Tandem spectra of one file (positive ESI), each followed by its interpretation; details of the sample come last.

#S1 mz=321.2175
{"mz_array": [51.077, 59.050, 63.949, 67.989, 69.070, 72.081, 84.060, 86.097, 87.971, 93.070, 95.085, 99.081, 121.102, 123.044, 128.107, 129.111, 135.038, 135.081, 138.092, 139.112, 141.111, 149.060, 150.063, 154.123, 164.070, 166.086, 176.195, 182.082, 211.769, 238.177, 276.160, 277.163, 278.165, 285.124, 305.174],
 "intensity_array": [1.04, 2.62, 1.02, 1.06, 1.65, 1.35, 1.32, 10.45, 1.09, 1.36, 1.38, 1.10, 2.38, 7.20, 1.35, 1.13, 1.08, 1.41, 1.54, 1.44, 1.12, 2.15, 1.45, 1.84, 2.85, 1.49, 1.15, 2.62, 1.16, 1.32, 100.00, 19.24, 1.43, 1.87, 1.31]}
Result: Losses from the precursor: C2H7N to 276.160. Best ion formula, uncertain: C18H29N2O3+. RT 214 s.

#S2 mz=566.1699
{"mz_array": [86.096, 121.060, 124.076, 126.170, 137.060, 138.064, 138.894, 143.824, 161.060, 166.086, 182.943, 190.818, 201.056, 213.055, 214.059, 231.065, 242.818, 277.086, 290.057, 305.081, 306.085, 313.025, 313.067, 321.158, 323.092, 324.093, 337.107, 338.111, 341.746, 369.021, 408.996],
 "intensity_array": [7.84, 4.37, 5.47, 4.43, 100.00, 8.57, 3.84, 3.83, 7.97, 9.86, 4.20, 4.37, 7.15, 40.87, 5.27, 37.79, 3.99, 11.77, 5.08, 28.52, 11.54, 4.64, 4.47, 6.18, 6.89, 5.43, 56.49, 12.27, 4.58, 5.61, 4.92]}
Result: Fragments with one fitting formula: 166.086 C9H12NO2+, 137.060 C8H9O2+, 124.076 C7H10NO+, 86.096 C5H12N+. RT 220 s.

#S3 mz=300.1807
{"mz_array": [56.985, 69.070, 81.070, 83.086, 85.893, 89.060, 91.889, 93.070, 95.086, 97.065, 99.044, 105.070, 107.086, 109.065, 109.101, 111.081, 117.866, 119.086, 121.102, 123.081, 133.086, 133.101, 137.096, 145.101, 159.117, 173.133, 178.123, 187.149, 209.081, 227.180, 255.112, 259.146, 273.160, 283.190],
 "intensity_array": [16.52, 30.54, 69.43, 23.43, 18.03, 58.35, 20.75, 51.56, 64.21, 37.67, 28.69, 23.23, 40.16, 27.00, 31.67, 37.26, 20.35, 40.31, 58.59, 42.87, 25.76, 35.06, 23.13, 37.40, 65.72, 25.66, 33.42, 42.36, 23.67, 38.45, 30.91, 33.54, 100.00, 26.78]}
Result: Ion formula C15H26NO5+; adduct and structure open. RT 223 s.

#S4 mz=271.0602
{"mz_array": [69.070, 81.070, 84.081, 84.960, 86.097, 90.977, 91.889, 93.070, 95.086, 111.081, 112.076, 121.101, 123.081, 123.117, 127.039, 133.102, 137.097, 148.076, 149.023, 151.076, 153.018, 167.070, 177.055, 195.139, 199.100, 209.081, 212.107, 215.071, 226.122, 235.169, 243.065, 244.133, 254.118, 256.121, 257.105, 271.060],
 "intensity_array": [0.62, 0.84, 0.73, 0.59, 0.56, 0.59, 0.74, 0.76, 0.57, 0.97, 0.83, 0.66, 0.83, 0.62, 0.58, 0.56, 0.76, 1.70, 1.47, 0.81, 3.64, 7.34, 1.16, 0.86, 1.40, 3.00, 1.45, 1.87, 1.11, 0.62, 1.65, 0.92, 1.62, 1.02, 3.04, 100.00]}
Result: Losses from the precursor: CO to 243.065. Best ion formula, uncertain: C15H11O5+. RT 225 s.

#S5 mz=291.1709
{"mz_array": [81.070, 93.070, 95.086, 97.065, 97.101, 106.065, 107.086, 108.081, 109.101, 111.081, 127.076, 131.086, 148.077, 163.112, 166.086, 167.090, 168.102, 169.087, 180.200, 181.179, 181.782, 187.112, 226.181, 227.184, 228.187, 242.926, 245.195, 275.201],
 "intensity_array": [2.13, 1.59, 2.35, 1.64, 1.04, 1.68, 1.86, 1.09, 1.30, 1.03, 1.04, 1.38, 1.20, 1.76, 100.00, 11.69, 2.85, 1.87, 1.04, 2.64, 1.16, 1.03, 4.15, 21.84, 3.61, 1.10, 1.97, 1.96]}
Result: Best ion formula, uncertain: C16H23N2O3+. RT 227 s.
Candidates for C16H22N2O3 [M+H]+, with the chance of each: 3-[N-(cyclohexylcarbamoyl)anilino]propanoic acid, O=C(O)CCN(C(=O)NC1CCCCC1)c1ccccc1, p=7%; 3-[N-(cyclopentylmethylcarbamoyl)anilino]propanoic acid, O=C(O)CCN(C(=O)NCC1CCCC1)c1ccccc1, p=4%; something else, p=89%

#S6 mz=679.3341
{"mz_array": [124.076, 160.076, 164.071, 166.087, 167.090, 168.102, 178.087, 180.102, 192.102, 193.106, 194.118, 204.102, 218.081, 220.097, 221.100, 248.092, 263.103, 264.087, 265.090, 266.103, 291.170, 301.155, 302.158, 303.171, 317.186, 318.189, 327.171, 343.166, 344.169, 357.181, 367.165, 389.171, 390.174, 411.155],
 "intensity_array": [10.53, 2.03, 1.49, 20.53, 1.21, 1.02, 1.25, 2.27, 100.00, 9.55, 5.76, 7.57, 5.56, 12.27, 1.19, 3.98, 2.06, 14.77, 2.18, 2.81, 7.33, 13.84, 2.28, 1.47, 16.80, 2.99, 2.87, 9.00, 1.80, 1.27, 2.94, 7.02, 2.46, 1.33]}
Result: Fragments with one fitting formula: 166.087 C9H12NO2+, 124.076 C7H10NO+. Candidate ion formulas, none certain: C36H47N4O9+ 0.10. RT 229 s.

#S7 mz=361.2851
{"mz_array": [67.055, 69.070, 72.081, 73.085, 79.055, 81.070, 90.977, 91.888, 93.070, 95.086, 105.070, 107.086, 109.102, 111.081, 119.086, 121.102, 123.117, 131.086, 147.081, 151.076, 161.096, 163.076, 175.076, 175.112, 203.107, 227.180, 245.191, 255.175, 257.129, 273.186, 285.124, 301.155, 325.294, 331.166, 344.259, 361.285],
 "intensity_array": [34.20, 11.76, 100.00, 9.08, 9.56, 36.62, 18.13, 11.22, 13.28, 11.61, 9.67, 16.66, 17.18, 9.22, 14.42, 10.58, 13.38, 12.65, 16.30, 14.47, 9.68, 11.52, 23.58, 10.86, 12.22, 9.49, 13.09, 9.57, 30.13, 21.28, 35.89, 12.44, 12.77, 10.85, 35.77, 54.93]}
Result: Losses from the precursor: NH3 to 344.259. Likely formula C22H36N2O2 ([M+H]+, ion C22H37N2O2+). RT 235 s.

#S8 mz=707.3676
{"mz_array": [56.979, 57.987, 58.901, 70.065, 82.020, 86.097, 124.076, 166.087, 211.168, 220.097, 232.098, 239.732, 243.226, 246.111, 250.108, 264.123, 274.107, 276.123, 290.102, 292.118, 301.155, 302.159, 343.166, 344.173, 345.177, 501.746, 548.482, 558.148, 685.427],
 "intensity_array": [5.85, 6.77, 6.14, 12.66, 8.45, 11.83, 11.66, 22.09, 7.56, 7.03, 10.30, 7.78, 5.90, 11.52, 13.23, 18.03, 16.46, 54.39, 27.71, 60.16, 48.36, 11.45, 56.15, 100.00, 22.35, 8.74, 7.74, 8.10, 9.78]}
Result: Fragments with one fitting formula: 166.087 C9H12NO2+, 124.076 C7H10NO+, 86.097 C5H12N+, 70.065 C4H8N+. RT 237 s.

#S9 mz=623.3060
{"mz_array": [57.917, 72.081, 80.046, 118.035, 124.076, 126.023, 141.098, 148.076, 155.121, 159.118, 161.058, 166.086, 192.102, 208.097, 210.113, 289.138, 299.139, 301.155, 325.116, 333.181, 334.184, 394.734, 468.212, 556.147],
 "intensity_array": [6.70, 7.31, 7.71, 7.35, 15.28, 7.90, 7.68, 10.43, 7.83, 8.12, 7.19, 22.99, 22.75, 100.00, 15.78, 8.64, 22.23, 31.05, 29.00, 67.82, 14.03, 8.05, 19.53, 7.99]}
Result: Best ion formula, uncertain: C33H43N4O8+. This scan alone may not settle the call. RT 242 s.

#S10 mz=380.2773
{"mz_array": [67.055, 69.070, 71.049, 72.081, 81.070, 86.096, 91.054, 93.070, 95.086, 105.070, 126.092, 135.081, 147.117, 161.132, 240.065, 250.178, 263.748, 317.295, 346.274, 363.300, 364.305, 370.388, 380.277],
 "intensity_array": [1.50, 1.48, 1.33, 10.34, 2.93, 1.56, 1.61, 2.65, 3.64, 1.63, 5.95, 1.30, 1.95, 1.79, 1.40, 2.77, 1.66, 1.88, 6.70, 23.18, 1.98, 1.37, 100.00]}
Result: Ion formula C20H39NNaO4+; adduct and structure open. This ion alone may not settle the call. RT 251 s.

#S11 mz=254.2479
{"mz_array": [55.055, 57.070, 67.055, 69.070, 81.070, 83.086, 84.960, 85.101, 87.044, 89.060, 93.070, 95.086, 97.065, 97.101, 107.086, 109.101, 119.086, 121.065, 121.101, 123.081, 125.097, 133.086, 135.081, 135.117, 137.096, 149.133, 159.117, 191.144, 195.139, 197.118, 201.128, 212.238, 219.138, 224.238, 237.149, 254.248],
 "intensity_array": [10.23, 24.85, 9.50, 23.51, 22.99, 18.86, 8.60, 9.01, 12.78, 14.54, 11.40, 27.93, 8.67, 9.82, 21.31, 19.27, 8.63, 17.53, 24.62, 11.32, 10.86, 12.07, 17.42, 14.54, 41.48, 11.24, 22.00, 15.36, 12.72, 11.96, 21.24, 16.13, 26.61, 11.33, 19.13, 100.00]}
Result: Losses from the precursor: CH2O to 224.238, C2H2O to 212.238. Best ion formula, uncertain: C16H32NO+. RT 262 s.

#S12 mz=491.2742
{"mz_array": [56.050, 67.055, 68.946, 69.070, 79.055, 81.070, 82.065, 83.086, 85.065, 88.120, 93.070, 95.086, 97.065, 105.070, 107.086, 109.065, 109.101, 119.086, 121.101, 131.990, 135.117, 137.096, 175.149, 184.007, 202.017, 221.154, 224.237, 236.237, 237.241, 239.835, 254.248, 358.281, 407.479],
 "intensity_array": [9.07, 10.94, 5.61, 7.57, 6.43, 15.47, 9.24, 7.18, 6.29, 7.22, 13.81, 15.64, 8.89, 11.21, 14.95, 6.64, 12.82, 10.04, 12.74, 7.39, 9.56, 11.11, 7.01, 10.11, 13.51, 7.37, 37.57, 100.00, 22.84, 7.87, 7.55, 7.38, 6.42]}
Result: Fragments with one fitting formula: 109.101 C8H13+, 107.086 C8H11+, 95.086 C7H11+, 93.070 C7H9+, 81.070 C6H9+. RT 264 s.

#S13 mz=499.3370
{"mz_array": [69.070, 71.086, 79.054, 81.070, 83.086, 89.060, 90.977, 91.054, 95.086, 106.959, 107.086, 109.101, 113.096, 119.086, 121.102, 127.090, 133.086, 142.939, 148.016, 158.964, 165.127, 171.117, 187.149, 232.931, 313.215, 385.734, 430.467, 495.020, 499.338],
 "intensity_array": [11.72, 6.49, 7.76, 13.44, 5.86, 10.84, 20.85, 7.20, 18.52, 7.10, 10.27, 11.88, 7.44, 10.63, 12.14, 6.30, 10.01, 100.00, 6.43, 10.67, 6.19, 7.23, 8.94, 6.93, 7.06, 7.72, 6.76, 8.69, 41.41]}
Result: Fragments with one fitting formula: 121.102 C9H13+, 109.101 C8H13+, 95.086 C7H11+, 81.070 C6H9+, 69.070 C5H9+. RT 286 s.

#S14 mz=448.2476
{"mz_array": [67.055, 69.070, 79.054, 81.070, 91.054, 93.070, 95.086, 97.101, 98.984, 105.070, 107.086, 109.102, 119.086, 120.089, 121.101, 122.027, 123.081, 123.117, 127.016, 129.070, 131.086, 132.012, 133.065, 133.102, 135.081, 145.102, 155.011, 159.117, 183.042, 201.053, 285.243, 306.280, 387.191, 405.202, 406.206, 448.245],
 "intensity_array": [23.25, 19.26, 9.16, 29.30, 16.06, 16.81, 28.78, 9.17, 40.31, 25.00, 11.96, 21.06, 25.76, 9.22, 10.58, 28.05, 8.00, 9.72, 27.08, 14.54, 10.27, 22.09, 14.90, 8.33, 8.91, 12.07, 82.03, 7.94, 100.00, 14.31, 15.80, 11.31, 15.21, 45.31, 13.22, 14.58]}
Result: Fragments with one fitting formula: 119.086 C9H11+, 105.070 C8H9+, 95.086 C7H11+, 81.070 C6H9+, 67.055 C5H7+. RT 287 s.

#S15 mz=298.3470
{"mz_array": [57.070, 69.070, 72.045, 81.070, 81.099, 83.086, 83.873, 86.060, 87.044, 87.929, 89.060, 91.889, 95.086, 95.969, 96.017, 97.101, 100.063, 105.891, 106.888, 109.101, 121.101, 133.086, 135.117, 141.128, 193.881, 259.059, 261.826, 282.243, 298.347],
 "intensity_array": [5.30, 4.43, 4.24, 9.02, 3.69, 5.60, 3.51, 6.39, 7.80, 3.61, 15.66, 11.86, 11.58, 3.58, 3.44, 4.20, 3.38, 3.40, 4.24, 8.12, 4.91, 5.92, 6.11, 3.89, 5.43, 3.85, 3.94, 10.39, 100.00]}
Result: Best ion formula, uncertain: C20H44N+. RT 315 s.

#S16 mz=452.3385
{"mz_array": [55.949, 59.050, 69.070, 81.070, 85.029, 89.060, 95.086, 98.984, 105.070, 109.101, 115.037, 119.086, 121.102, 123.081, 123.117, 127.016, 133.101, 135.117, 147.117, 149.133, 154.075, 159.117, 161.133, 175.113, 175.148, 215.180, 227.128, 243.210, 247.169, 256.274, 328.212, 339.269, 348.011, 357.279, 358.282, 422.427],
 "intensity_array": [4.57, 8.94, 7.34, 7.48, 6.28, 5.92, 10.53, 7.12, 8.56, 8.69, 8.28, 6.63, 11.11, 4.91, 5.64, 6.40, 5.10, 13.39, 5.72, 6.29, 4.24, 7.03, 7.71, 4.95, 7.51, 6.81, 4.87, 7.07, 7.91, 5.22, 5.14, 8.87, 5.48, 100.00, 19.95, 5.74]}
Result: [M+NH4]+ of C26H42O5; a weak lead is CC(=O)OC1CC2CC(O)CCC2(C)C2CCC3(C)C(C(C)CCC(=O)O)CCC3C12 or something close to it. Likely class: Steroids and steroid derivatives. RT 340 s.
Candidates for C26H42O5 [M+NH4]+, with the chance of each: CC(=O)OC1CC2CC(O)CCC2(C)C2CCC3(C)C(C(C)CCC(=O)O)CCC3C12, p=9%; CC(=O)OC1CCC2(C)C3CCC4(C)C(C(C)CCC(=O)O)CCC4C3CCC2(O)C1, p=5%; CC(=O)OC1CCC2(C)C(C1)CC(O)C1C2CCC2(C)C(C(C)CCC(=O)O)CCC12, p=4%; CC(=O)OC1CCC2(C)C(C1)C(O)CC1C3CCC(C(C)CCC(=O)O)C3(C)CCC12 (in silico), p=3%; something else, p=79%

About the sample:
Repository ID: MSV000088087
